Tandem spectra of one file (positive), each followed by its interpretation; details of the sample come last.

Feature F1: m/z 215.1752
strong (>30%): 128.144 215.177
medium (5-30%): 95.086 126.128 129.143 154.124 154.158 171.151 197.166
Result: Likely formula C11H22N2O2 ([M+H]+, ion C11H23N2O2+). RT 4.3 min.
Fragment ions: 95.086 C7H11+ loss of C4H12N2O2 | 126.128 C8H16N+ loss of C3H7NO2 | 128.144 C8H18N+ loss of C3H5NO2 | 154.124 C9H16NO+ loss of C2H7NO | 154.158 C10H20N+ loss of CH3NO2 | 197.166 C11H21N2O+ loss of H2O | 215.177 C11H23N2O2+ precursor

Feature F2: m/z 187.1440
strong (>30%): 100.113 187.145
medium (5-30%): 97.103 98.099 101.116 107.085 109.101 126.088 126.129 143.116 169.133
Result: Likely formula C9H18N2O2 ([M+H]+, ion C9H19N2O2+). A better scan would help confirm this. RT 3.4 min.
Fragment ions: 100.113 C6H14N+ loss of C3H5NO2 | 107.085 C8H11+ loss of CH8N2O2 | 109.101 C8H13+ loss of CH6N2O2 | 169.133 C9H17N2O+ loss of H2O | 187.145 C9H19N2O2+ precursor

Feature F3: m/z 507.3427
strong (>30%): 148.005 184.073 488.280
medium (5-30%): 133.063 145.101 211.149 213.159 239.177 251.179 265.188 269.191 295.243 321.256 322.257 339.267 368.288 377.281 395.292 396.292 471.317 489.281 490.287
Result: Fragments with one fitting formula: 145.101 C11H13+. Formula: undetermined. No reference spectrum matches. RT 5.0 min.

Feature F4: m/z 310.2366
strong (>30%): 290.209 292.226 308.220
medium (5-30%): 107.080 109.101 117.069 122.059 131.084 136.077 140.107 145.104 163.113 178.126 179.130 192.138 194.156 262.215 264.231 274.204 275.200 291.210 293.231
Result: Likely formula C18H31NO3 ([M+H]+, ion C18H32NO3+). RT 4.3 min.

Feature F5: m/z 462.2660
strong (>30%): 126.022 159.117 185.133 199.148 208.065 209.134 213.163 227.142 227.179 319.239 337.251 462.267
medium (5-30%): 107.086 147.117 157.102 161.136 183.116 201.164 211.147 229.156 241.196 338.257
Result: Tentative composition C26H40NO4S+. RT 3.7 min.
Fragment ions: 107.086 C8H11+ | 126.022 C2H8NO3S+ | 147.117 C11H15+ | 157.102 C12H13+ | 159.117 C12H15+ | 161.136 C9H21S+ | 183.116 C14H15+ | 185.133 C14H17+ | 199.148 C15H19+ | 201.164 C15H21+ | 208.065 C7H14NO4S+ | 209.134 C16H17+ | 211.147 C16H19+ | 213.163 C16H21+ | 227.142 C16H19O+ | 227.179 C17H23+ | 241.196 C18H25+ | 319.239 C24H31+ loss of C2H9NO4S | 337.251 C24H33O+ loss of C2H7NO3S | 462.267 C26H40NO4S+ precursor

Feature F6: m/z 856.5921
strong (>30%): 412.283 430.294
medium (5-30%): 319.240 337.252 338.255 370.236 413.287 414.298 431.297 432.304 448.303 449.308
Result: Tentatively CC(CCC(=O)OC1CCC2(C)C(C1)CC(O)C1C2CC(O)C2(C)C(C(C)CCC(=O)NCC(=O)O)CCC12)C1CCC2C3C(O)CC4CC(O)CCC4(C)C3CC(O)C12C or a related isomer (C50H81NO10, [M+H]+). RT 5.0 min.
Candidates for C50H81NO10 [M+H]+, with the chance of each: CC(CCC(=O)OC1CCC2(C)C(C1)CC(O)C1C2CC(O)C2(C)C(C(C)CCC(=O)NCC(=O)O)CCC12)C1CCC2C3C(O)CC4CC(O)CCC4(C)C3CC(O)C12C 0.29 | CC(CCC(=O)NCC(=O)OC1CCC2(C)C(C1)CC(O)C1C2CC(O)C2(C)C(C(C)CCC(=O)O)CCC12)C1CCC2C3C(O)CC4CC(O)CCC4(C)C3CC(O)C12C 0.25 | none of these 0.46
Fragment ions: 319.240 C24H31+ | 337.252 C24H33O+ | 370.236 C23H32NO3+ | 412.283 C26H38NO3+ | 414.298 C26H40NO3+ | 430.294 C26H40NO4+

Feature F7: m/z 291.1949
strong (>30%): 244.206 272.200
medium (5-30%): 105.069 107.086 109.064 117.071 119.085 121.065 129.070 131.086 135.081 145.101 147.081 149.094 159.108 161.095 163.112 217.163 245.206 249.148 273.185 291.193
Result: Composition C18H27O3+; not identified further. RT 4.8 min.
Fragment ions: 105.069 C8H9+ loss of C10H18O3 | 107.086 C8H11+ loss of C10H16O3 | 109.064 C7H9O+ loss of C11H18O2 | 117.071 C9H9+ loss of C9H18O3 | 119.085 C9H11+ loss of C9H16O3 | 121.065 C8H9O+ loss of C10H18O2 | 129.070 C10H9+ loss of C8H18O3 | 131.086 C10H11+ loss of C8H16O3 | 135.081 C9H11O+ loss of C9H16O2 | 145.101 C11H13+ loss of C7H14O3 | 147.081 C10H11O+ loss of C8H16O2 | 161.095 C11H13O+ loss of C7H14O2 | 163.112 C11H15O+ loss of C7H12O2 | 249.148 C15H21O3+ loss of C3H6 | 273.185 C18H25O2+ loss of H2O | 291.193 C18H27O3+ precursor

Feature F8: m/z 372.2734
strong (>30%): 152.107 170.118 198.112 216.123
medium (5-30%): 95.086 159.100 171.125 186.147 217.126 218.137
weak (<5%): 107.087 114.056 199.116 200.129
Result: Tentative composition C20H38NO5+. RT 4.7 min.
Fragment ions: 95.086 C7H11+ | 107.087 C8H11+ | 114.056 C5H8NO2+ | 152.107 C9H14NO+ | 170.118 C9H16NO2+ | 198.112 C10H16NO3+ loss of C10H22O2 | 200.129 C10H18NO3+ loss of C10H20O2 | 216.123 C10H18NO4+ loss of C10H20O

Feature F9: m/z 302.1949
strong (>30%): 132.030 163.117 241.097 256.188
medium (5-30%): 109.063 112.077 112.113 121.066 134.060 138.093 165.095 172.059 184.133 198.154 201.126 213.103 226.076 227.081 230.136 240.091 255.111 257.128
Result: Tentative composition C15H28NO5+. Much of the strong signal is not assigned to this ion. RT 3.3 min.

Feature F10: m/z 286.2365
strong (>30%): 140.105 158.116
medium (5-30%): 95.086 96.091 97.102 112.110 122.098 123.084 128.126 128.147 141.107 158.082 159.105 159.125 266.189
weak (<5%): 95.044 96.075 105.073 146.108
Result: Tentative composition C16H32NO3+. Much of the strong signal is not assigned to this ion. RT 4.4 min.

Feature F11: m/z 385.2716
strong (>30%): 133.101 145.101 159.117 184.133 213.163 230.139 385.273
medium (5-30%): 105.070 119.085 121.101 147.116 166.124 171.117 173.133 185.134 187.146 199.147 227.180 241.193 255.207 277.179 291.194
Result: Tentative composition C25H37O3+. RT 4.7 min.
Fragment ions: 105.070 C8H9+ | 119.085 C9H11+ | 121.101 C9H13+ | 133.101 C10H13+ | 145.101 C11H13+ | 147.116 C11H15+ | 159.117 C12H15+ | 171.117 C13H15+ | 173.133 C13H17+ | 199.147 C15H19+ loss of C10H18O3 | 213.163 C16H21+ loss of C9H16O3 | 227.180 C17H23+ loss of C8H14O3 | 241.193 C18H25+ loss of C7H12O3 | 277.179 C17H25O3+ loss of C8H12 | 291.194 C18H27O3+ loss of C7H10 | 385.273 C25H37O3+ precursor

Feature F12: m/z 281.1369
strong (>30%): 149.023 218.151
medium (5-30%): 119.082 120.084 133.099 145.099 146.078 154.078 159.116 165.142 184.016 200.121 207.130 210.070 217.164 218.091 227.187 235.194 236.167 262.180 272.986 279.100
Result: Tentative composition C15H21O5+. RT 4.0 min.

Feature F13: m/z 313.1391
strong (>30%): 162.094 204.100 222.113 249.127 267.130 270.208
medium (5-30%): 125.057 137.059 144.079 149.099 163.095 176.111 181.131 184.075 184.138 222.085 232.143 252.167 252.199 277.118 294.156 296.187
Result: Tentative composition C14H21N2O6+. The call may need more than this one scan. RT 3.2 min.

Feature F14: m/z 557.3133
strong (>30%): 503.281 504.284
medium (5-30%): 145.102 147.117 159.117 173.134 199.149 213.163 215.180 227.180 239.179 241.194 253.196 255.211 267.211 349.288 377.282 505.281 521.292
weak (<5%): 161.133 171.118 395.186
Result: Tentative composition C29H49O8S+. Another ion of the same compound would help confirm this. RT 4.9 min.
Fragment ions: 145.102 C11H13+ | 147.117 C11H15+ | 159.117 C12H15+ | 161.133 C12H17+ | 171.118 C13H15+ | 173.134 C13H17+ | 199.149 C15H19+ | 213.163 C16H21+ | 215.180 C16H23+ | 227.180 C17H23+ | 239.179 C18H23+ | 241.194 C18H25+ | 253.196 C19H25+ | 255.211 C19H27+ | 267.211 C20H27+ | 349.288 C26H37+ | 377.282 C27H37O+ loss of C2H12O7S | 395.186 C21H31O5S+ loss of C8H18O3 | 503.281 C29H43O5S+ loss of 3 H2O | 505.281 C25H45O8S+ loss of C4H4 | 521.292 C29H45O6S+ loss of 2 H2O

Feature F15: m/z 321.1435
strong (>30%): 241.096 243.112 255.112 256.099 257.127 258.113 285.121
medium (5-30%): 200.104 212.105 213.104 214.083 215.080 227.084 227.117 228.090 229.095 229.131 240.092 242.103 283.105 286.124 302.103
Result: Likely formula C16H20N2O5 ([M+H]+, ion C16H21N2O5+). RT 3.4 min.
Candidates for C16H20N2O5 [M+H]+, with the chance of each: Cc1ncc(CO)c(Cc2nc(C)c(O)c(CO)c2CO)c1O 0.35 | Cc1ncc(CO)c(C(CO)c2[nH]cc(C)c(=O)c2CO)c1O 0.10 | Cc1ncc(CO)c(CO)c1Oc1c(C)ncc(CO)c1CO 0.09 | Cc1ncc(Cc2nc(C)c(O)c(CO)c2CO)c(CO)c1O 0.06 | none of these 0.40
Fragment ions: 215.080 C12H11N2O2+ loss of C4H10O3 | 227.117 C14H15N2O+ loss of C2H6O4 | 241.096 C14H13N2O2+ loss of C2H8O3 | 242.103 C11H16NO5+ loss of C5H5N | 243.112 C14H15N2O2+ loss of C2H6O3 | 255.112 C15H15N2O2+ loss of CH6O3 | 257.127 C15H17N2O2+ loss of CH2O2 + H2O | 258.113 C15H16NO3+ loss of CH5NO2

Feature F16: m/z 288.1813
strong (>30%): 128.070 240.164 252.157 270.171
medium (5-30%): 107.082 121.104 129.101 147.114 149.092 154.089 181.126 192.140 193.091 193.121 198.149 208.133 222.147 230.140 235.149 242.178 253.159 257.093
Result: Neutral losses: H2O to 270.171, CH2O2 to 242.178. Formula candidates: C14H26NO5+, score 0.57. The first would be C14H25NO5 as [M+H]+. If C14H26NO5+: main product ions: 270.171 C14H24NO4+, 252.157 C14H22NO3+, 230.140 C11H20NO4+, 222.147 C13H20NO2+, 208.133 C12H18NO2+, 198.149 C11H20NO2+, 193.121 C12H17O2+, 128.070 C6H10NO2+. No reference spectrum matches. RT 3.3 min.

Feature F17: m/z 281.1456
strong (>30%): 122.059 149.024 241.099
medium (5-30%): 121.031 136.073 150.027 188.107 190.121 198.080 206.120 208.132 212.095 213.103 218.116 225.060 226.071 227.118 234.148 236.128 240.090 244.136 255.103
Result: Tentative composition C14H21N2O4+. A better scan would help confirm this. RT 3.3 min.
Fragment ions: 122.059 C7H8NO+ loss of C7H13NO3 | 149.024 C8H5O3+ loss of C6H16N2O | 188.107 C12H14NO+ loss of C2H7NO3 | 190.121 C12H16NO+ loss of C2H5NO3 | 208.132 C12H18NO2+ loss of C2H3NO2 | 213.103 C13H13N2O+ loss of CH8O3 | 218.116 C13H16NO2+ loss of CH5NO2 | 227.118 C14H15N2O+ loss of 3 H2O | 236.128 C13H18NO3+ loss of CH3NO

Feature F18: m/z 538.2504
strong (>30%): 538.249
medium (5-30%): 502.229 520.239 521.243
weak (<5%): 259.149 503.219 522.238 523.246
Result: Neutral losses: H2O to 520.239, 2 H2O to 502.229. Formula candidates: C26H42ClNNaO7+, score 0.21. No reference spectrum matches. RT 4.0 min.

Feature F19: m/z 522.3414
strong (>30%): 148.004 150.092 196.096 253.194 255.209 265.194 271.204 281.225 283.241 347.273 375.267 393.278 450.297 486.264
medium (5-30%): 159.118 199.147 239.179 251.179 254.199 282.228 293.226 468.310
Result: Tentative composition C29H48NO7+. The call may need more than this one scan. RT 4.4 min.
Fragment ions: 150.092 C9H12NO+ | 159.118 C12H15+ | 196.096 C10H14NO3+ | 199.147 C15H19+ | 239.179 C18H23+ | 251.179 C19H23+ | 253.194 C19H25+ | 255.209 C19H27+ | 265.194 C20H25+ | 271.204 C19H27O+ | 281.225 C21H29+ | 283.241 C21H31+ | 347.273 C26H35+ loss of C3H13NO7 | 375.267 C27H35O+ loss of C2H13NO6 | 393.278 C27H37O2+ loss of C2H11NO5 | 468.310 C29H42NO4+ loss of 3 H2O

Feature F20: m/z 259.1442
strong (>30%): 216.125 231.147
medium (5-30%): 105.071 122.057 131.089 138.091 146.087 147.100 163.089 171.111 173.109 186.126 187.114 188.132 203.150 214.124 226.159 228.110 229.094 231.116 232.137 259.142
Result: Tentative composition C15H19N2O2+. A better scan would help confirm this. RT 4.0 min.

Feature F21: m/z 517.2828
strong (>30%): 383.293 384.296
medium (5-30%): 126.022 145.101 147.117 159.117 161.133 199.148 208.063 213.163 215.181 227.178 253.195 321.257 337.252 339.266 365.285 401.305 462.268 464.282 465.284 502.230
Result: Tentative composition C26H45O8S+. A better scan would help confirm this. Much of the strong signal is not assigned to this ion. RT 4.1 min.

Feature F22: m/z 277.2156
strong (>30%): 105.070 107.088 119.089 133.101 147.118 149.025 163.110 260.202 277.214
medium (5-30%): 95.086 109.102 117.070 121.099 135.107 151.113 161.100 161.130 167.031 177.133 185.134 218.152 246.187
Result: Composition C18H29O2+; not identified further. Much of the strong signal is not assigned to this ion. RT 4.4 min.

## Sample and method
Source given for the study: animalia
Mass spectrometer: maXis
Preparation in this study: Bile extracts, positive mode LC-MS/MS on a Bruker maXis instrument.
Method: positive mode LC-MS/MS, maXis
Material: bile
Project: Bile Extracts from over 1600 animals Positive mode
Tags: Bile Acids, Animals, Bile Salts
